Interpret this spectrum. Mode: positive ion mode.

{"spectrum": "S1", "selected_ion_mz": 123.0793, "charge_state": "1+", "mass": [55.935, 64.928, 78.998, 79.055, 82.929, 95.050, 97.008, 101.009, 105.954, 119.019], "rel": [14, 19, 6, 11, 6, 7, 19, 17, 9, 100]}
Low-mass fragments fit 95.050 C6H7O+, 79.055 C6H7+. tR 2 s.

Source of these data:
Mass spectrometer: Q Exactive
Study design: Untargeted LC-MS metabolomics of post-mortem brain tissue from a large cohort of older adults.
Sample: run type: blank
Project: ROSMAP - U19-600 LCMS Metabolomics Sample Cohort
